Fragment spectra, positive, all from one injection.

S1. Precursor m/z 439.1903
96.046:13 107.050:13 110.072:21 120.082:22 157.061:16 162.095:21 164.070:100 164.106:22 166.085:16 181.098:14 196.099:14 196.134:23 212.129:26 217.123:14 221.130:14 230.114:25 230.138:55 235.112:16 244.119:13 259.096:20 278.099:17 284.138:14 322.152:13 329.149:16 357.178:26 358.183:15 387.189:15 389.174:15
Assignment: Unassigned. Retention time: 3.1 min.

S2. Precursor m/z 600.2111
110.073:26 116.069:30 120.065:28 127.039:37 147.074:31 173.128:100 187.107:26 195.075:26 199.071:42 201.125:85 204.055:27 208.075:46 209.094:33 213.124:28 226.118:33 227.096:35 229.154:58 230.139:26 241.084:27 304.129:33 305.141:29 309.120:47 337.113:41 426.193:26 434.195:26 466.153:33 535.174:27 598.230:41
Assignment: Small ions: 120.065 C4H10NO3+, 116.069 C5H10NO2+. Retention time: 3.2 min.

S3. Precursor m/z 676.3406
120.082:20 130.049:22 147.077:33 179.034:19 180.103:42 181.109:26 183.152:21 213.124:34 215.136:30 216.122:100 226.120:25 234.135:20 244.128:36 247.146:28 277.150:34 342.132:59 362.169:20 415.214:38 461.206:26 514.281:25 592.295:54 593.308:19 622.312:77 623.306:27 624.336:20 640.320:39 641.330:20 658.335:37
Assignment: Precursor loses 2 H2O to 640.320. Small ions: 130.049 C5H8NO3+. Retention time: 3.2 min.

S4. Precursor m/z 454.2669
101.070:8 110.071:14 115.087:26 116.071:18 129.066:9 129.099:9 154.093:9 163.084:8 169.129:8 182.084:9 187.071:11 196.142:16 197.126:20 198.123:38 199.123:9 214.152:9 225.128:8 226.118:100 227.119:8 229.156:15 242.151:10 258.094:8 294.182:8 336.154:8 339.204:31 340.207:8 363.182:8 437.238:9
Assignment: Ion formula probably C21H36N5O6+. Retention time: 3.2 min.
Peak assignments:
  437.238 C21H33N4O6+ loss of NH3
  336.154 C16H22N3O5+ loss of C5H14N2O
  294.182 C15H24N3O3+ loss of C6H12N2O3
  229.156 C14H19N3+•
  226.118 C10H16N3O3+
  225.128 C16H17O+
  199.123 C13H15N2+
  198.123 C9H16N3O2+
  197.126 C8H15N5O+•
  187.071 C7H11N2O4+
  129.066 C5H9N2O2+
  116.071 C5H10NO2+
  115.087 C5H11N2O+
  110.071 C5H8N3+
  101.070 C4H9N2O+

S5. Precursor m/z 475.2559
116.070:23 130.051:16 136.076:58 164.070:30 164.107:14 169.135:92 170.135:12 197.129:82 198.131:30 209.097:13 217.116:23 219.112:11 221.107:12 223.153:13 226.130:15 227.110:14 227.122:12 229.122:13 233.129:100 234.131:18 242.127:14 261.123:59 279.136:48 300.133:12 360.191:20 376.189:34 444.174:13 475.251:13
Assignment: C24H35N4O6+; most likely C24H34N4O6 as [M+H]+. No structure assigned. This scan alone may not settle the call. Retention time: 3.2 min.
Peak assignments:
  475.251 C24H35N4O6+ (precursor)
  360.191 C19H26N3O4+ loss of C5H9NO2
  300.133 C16H18N3O3+ loss of C8H17NO3
  279.136 C19H19O2+ loss of C5H16N4O4
  261.123 C14H17N2O3+
  242.127 C14H16N3O+
  233.129 C13H17N2O2+
  229.122 C15H17O2+
  227.122 C7H19N2O6+
  226.130 C11H18N2O3+•
  221.107 C15H13N2+
  219.112 C12H15N2O2+
  209.097 C15H13O+
  197.129 C10H17N2O2+
  164.107 C10H14NO+
  164.070 C9H10NO2+
  136.076 C8H10NO+
  130.051 C8H6N2+•
  116.070 C5H10NO2+
Chance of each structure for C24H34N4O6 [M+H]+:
  0.16 CC(C)C(N)C(=O)N1CCCC1C(=O)NC(Cc1ccc(O)cc1)C(=O)N1CCCC1C(=O)O (in silico)
  0.84 not listed

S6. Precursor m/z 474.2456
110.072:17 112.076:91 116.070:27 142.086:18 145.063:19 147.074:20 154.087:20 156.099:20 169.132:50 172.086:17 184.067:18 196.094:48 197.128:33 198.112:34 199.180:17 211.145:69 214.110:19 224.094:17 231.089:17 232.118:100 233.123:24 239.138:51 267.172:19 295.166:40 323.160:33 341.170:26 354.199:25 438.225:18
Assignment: Precursor loses 2 H2O to 438.225. Small ions: 116.070 C5H10NO2+. Retention time: 3.4 min.

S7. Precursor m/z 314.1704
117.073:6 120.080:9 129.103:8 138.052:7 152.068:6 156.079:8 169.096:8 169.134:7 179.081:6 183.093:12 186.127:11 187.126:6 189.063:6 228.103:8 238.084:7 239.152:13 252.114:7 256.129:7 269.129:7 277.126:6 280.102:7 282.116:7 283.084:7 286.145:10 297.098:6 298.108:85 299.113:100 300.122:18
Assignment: Small ions: 129.103 C6H13N2O+. Retention time: 3.4 min.

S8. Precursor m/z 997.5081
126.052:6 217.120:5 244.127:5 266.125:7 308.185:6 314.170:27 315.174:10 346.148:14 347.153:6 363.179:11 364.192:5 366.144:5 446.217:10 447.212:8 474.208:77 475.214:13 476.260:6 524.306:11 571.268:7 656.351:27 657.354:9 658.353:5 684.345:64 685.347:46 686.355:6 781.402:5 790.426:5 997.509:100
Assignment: C46H69N12O13+; most likely C46H68N12O13 as [M+H]+. No structure assigned. Retention time: 3.4 min.
Peak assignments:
  997.509 C46H69N12O13+ (precursor)
  217.120 C10H13N6+
Chance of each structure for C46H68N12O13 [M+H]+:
  0.08 CC(C)CC(NC(=O)C1CCCN1C(=O)C(CCC(N)=O)NC(=O)C(Cc1cnc[nH]1)NC(=O)C1CCCN1C(=O)C1CCC(=O)N1)C(=O)N1CCCC1C(=O)N1CCCC1C(=O)NC(C(=O)O)C(C)O (in silico)
  0.03 CCC(C)C(NC(=O)C1CCCN1C(=O)C(CCC(N)=O)NC(=O)C(Cc1cnc[nH]1)NC(=O)C1CCCN1C(=O)C1CCC(=O)N1)C(=O)N1CCCC1C(=O)N1CCCC1C(=O)NC(C(=O)O)C(C)O (in silico)
  0.89 not listed

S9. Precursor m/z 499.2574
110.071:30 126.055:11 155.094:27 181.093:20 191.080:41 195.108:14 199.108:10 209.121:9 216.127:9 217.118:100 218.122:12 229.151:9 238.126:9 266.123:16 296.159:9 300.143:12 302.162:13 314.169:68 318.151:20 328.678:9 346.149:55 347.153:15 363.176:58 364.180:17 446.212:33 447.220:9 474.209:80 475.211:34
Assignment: Small ions: 126.055 C6H8NO2+, 110.071 C5H8N3+. Often a marker: 110.071 (histidine immonium); isomers are possible. Retention time: 3.4 min.

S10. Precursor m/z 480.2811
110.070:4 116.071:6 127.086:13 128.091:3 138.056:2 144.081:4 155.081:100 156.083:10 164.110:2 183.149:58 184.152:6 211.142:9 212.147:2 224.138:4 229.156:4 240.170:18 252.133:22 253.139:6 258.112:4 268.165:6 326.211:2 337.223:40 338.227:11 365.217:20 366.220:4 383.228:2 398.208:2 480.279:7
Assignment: Tentatively CCC(C)C(NC(=O)C1CCCN1C(=O)CNC(=O)C1CCCN1)C(=O)N1CCCC1C(=O)O or a related isomer (C23H37N5O6, [M+H]+). Likely class: Polypeptides. Retention time: 3.4 min.
Peak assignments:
  480.279 C23H38N5O6+ (precursor)
  365.217 C18H29N4O4+ loss of C5H9NO2
  337.223 C17H29N4O3+ loss of C6H9NO3
  268.165 C13H22N3O3+
  252.133 C12H18N3O3+
  240.170 C12H22N3O2+
  224.138 C11H18N3O2+
  183.149 C10H19N2O+
  155.081 C7H11N2O2+
  127.086 C6H11N2O+
  116.071 C5H10NO2+
Chance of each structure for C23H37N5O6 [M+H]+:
  0.55 CCC(C)C(NC(=O)C1CCCN1C(=O)CNC(=O)C1CCCN1)C(=O)N1CCCC1C(=O)O
  0.03 CC(C)CC(NC(=O)C1CCCN1C(=O)CNC(=O)C1CCCN1)C(=O)N1CCCC1C(=O)O (in silico)
  0.42 not listed

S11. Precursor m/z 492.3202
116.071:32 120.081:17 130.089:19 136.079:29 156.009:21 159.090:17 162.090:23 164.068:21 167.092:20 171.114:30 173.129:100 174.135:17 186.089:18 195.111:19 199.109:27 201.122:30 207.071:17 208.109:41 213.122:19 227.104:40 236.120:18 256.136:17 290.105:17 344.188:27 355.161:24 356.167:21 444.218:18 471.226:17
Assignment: Ion formula probably C25H42N5O5+. Another ion of the same compound would help confirm this. Retention time: 3.6 min.
Peak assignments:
  344.188 C23H24N2O+•
  236.120 C17H16O+•
  227.104 C10H15N2O4+
  208.109 C12H16O3+•
  207.071 C5H11N4O5+
  201.122 C9H17N2O3+
  199.109 C9H15N2O3+
  173.129 C8H17N2O2+
  162.090 C8H10N4+•
  120.081 C8H10N+
  116.071 C5H10NO2+

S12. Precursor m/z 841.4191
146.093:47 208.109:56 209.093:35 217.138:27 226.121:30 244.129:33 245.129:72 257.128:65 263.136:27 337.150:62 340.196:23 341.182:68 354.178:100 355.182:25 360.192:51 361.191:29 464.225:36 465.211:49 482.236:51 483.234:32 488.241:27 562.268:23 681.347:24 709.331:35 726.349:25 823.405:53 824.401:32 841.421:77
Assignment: Precursor loses H2O to 823.405. Retention time: 3.6 min.

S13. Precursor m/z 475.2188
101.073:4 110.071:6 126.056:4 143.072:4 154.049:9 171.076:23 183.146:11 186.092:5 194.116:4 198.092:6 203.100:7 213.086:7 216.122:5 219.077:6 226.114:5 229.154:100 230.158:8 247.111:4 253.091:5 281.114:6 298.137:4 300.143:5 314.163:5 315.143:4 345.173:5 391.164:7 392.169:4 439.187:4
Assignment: Ion formula probably C23H31N4O7+. Another ion of the same compound would help confirm this. Retention time: 3.6 min.
Peak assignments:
  392.169 C20H26NO7+ loss of C3H5N3
  345.173 C21H21N4O+ loss of C2H10O6
  314.163 C21H20N3+ loss of C2H11NO7
  300.143 C14H22NO6+ loss of C9H9N3O
  298.137 C13H20N3O5+ loss of C10H11NO2
  281.114 C13H17N2O5+ loss of C10H14N2O2
  247.111 C18H15O+
  229.154 C11H21N2O3+
  219.077 C11H11N2O3+
  216.122 C10H18NO4+
  213.086 C9H13N2O4+
  198.092 C13H12NO+
  186.092 C12H12NO+
  171.076 C7H11N2O3+
  154.049 C7H8NO3+
  110.071 C5H8N3+

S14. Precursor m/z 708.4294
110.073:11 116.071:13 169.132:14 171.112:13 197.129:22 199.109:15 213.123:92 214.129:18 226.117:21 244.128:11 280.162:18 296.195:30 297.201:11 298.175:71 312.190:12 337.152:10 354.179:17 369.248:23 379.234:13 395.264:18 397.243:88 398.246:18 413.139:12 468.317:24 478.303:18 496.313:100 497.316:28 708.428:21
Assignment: [M+H]+ of C34H57N7O9; probably CC(C)C(NC(=O)C(NC(=O)C1CCCN1C(=O)C(N)C(C)O)C(C)C)C(=O)NC(C(=O)N1CCCC1C(=O)N1CCCC1C(=O)O)C(C)C or a near isomer. Likely class: Polypeptides. Retention time: 3.7 min.
Peak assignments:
  708.428 C34H58N7O9+ (precursor)
  413.139 C15H21N6O8+
  296.195 C15H26N3O3+
  280.162 C9H22N5O5+
  226.117 C10H16N3O3+
  213.123 C10H17N2O3+
  199.109 C12H13N3+•
  197.129 C10H17N2O2+
  171.112 C8H15N2O2+
  116.071 C5H10NO2+
Chance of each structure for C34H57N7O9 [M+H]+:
  0.78 CC(C)C(NC(=O)C(NC(=O)C1CCCN1C(=O)C(N)C(C)O)C(C)C)C(=O)NC(C(=O)N1CCCC1C(=O)N1CCCC1C(=O)O)C(C)C
  0.22 not listed

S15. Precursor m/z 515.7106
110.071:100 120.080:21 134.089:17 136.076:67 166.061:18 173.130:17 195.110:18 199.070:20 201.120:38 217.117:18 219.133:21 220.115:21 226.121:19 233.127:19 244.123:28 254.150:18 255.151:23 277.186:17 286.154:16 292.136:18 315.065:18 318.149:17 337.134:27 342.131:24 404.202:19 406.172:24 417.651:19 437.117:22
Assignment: Small ions: 120.080 C8H10N+. Often a marker: 120.080 (phenylalanine immonium); isomers are possible. Retention time: 3.7 min.

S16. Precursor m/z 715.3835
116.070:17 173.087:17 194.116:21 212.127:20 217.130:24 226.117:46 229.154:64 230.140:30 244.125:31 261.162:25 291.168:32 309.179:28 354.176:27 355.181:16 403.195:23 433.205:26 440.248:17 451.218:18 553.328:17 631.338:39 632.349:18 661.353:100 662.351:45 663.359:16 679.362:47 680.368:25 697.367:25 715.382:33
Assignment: Precursor loses 2 H2O to 679.362, 3 H2O to 661.353, C6H10O5 to 553.328. Small ions: 116.070 C5H10NO2+. Retention time: 3.7 min.

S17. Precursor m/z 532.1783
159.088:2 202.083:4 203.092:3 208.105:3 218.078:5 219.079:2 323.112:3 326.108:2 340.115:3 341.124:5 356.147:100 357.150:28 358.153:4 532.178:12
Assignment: Precursor loses C6H8O6 to 356.147. Tentative formulas, best first: C24H31NNaO11+ (94% of fragment height). Retention time: 3.8 min.

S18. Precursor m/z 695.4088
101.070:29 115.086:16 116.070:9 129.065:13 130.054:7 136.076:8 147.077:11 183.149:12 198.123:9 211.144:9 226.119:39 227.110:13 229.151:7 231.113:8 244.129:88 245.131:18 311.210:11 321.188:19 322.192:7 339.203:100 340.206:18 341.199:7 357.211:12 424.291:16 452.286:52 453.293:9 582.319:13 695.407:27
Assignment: Small ions: 116.070 C5H10NO2+, 115.086 C5H11N2O+, 101.070 C4H9N2O+. Retention time: 3.8 min.

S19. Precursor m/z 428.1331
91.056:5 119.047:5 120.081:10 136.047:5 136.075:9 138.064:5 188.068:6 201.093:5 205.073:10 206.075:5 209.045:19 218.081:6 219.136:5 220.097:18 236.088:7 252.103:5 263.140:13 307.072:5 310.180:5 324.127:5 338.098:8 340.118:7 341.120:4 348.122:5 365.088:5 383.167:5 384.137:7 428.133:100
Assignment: Small ions: 120.081 C8H10N+. Often a marker: 120.081 (phenylalanine immonium); isomers are possible. Retention time: 3.8 min.

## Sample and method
The study covers: Homo sapiens, Rattus norvegicus
Acquired on: maXis
Preparation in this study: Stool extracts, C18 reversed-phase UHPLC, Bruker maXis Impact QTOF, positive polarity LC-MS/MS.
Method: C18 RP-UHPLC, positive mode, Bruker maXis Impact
Material: stool
Project: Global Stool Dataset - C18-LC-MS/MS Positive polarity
Keywords: Stool
MassIVE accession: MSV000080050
